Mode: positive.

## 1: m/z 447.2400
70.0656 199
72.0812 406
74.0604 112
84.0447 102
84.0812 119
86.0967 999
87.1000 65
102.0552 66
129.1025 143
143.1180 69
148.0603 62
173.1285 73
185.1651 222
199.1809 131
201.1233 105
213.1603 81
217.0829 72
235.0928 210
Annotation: Small ions: 143.1180 C7H15N2O+, 102.0552 C4H8NO2+, 86.0967 C5H12N+, 84.0812 C5H10N+, 84.0447 C4H6NO+, 74.0604 C3H8NO+, 72.0812 C4H10N+, 70.0656 C4H8N+. It comes off at 41 s.

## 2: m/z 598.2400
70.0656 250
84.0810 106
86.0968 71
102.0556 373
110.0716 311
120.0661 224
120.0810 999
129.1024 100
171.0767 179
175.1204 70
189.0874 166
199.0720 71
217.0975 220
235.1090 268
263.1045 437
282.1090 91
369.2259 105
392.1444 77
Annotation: Candidate ion formulas, none certain: C30H36N3O10+ 0.14. Small ions: 171.0767 C7H11N2O3+, 120.0810 C8H10N+, 120.0661 C4H10NO3+, 110.0716 C5H8N3+, 102.0556 C4H8NO2+, 86.0968 C5H12N+, 84.0810 C5H10N+, 70.0656 C4H8N+. It comes off at 41 s.

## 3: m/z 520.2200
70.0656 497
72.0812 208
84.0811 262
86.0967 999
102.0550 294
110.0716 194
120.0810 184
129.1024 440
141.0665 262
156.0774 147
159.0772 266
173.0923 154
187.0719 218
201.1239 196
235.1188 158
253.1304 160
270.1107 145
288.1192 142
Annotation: Small ions: 173.0923 C7H13N2O3+, 141.0665 C6H9N2O2+, 120.0810 C8H10N+, 110.0716 C5H8N3+, 102.0550 C4H8NO2+, 86.0967 C5H12N+, 84.0811 C5H10N+, 72.0812 C4H10N+, 70.0656 C4H8N+. It comes off at 46 s.

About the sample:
Sample origin: Mus musculus
Acquired on: Q Exactive
Extract: methanol-water (1:1)
Method: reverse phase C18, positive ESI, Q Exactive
Study: ABX 3D Mouse Plates 1-16
